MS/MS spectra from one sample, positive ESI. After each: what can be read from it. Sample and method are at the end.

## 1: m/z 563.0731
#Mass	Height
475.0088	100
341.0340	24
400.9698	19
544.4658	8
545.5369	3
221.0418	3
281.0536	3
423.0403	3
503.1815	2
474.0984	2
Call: Reads as inorganic or metal-containing ion. This scan alone may not settle the call. Retention time: 843 s.

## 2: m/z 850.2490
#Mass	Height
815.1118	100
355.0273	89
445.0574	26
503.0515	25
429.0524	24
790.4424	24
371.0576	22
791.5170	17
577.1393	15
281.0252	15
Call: Reads as siloxane background ion. This scan alone may not settle the call. Retention time: 938 s.

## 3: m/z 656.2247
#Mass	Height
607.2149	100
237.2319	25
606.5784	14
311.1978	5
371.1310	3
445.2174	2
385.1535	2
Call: Ranked ion formulas (unconfirmed): C32H38N3O10S+, score 0.09. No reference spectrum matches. Retention time: 984 s.

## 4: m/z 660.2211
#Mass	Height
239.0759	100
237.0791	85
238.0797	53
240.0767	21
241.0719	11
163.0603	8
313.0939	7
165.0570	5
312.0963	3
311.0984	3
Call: Small ions: 163.0603 C6H11O5+. No confident formula. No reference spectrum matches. Retention time: 988 s.

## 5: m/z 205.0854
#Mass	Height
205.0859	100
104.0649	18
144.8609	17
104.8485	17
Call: Best ion formula, uncertain: C12H13O3+. This scan alone may not settle the call. Retention time: 1022 s.

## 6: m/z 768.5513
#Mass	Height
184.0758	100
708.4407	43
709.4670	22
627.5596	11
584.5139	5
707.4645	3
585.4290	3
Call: Best ion formula, uncertain: C43H79NO8P+. Retention time: 1055 s.
Assigned peaks: 627.5596 = C41H73NO3+•; 584.5139 = C35H71NO3P+; 184.0758 = C12H10NO+

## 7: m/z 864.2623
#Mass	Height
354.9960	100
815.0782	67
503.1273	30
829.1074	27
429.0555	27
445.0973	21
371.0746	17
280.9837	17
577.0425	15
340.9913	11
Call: Reads as siloxane background ion. This scan alone may not settle the call. Retention time: 1122 s.

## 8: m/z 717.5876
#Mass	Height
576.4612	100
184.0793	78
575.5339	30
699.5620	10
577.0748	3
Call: Best ion formula, uncertain: C40H82N2O6P+. This scan alone may not settle the call. Retention time: 1152 s.

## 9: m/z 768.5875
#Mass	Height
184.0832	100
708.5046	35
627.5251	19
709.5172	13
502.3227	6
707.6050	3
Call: Best ion formula, uncertain: C44H83NO7P+. Retention time: 1199 s.

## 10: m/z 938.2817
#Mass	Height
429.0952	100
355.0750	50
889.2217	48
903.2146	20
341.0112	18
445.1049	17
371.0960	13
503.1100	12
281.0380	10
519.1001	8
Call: Reads as siloxane background ion. This scan alone may not settle the call. Retention time: 1210 s.

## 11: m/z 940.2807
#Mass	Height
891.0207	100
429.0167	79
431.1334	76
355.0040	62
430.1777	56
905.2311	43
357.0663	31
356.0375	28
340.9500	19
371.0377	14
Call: Reads as siloxane background ion. This scan alone may not settle the call. Retention time: 1211 s.

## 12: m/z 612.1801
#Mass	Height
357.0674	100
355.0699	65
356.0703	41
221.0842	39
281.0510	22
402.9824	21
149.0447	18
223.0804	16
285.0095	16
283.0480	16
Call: Small ions: 149.0447 C5H9O5+. No confident formula. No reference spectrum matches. Retention time: 1214 s.

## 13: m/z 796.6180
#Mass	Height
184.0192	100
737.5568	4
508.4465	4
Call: Best ion formula, uncertain: C46H87NO7P+. Much of the strong signal is not assigned to this ion. Retention time: 1239 s.

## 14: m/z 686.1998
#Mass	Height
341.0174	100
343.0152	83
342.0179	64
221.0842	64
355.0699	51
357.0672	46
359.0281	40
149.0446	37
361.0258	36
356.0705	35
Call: Small ions: 149.0446 C5H9O5+. No confident formula. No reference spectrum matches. Retention time: 1291 s.

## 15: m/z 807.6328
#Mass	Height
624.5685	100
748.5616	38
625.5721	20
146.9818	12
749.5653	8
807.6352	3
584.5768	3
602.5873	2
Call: Tentatively the lipid SM 40:2;O2 (C45H89N2O6P, [M+Na]+). Retention time: 1325 s.
Assigned peaks: 807.6352 = precursor; 748.5616 = C42H80NNaO6P+ loss of C3H9N; 146.9818 = C2H5NaO4P+

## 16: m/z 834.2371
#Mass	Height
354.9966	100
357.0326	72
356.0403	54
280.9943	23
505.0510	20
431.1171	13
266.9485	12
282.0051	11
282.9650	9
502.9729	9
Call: Reads as siloxane background ion. This scan alone may not settle the call. Retention time: 1403 s.

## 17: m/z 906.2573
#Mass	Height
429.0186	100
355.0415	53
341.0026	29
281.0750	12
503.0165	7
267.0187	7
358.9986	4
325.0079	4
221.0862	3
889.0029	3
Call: Reads as siloxane background ion. This scan alone may not settle the call. Retention time: 1437 s.

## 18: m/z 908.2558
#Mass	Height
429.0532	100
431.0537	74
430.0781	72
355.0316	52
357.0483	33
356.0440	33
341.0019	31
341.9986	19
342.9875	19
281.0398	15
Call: Reads as siloxane background ion. This scan alone may not settle the call. Retention time: 1439 s.

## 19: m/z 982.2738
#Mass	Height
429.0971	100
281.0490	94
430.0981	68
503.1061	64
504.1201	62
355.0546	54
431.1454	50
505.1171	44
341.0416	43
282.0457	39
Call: Reads as siloxane background ion. This scan alone may not settle the call. Retention time: 1470 s.

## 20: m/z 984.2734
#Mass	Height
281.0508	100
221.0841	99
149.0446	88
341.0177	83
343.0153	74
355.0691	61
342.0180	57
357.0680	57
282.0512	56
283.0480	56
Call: Small ions: 149.0446 C5H9O5+. No confident formula. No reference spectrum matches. Retention time: 1473 s.

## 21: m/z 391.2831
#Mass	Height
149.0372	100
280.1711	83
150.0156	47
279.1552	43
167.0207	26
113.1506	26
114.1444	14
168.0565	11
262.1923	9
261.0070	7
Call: Best ion formula, uncertain: C24H39O4+. Much of the strong signal is not assigned to this ion. Retention time: 1491 s.

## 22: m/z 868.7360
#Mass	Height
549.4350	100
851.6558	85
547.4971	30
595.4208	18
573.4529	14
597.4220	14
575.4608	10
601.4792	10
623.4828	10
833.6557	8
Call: Best ion formula, uncertain: C55H98NO6+. Retention time: 1591 s.

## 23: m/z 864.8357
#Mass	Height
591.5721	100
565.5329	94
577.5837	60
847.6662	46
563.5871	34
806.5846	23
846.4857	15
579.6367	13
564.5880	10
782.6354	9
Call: Best ion formula, uncertain: C55H110NO5+. Retention time: 1785 s.

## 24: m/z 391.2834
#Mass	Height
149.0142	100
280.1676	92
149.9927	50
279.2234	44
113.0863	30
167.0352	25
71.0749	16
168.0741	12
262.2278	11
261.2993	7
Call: Best ion formula, uncertain: C24H39O4+. Much of the strong signal is not assigned to this ion. Retention time: 1919 s.

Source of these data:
Organism: Homo sapiens
Preparation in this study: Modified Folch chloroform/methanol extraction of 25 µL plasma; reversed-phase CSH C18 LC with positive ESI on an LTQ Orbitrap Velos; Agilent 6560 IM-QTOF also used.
Material: plasma
Method: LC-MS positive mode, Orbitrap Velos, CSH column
Extract: modified Folch chloroform/methanol
Title: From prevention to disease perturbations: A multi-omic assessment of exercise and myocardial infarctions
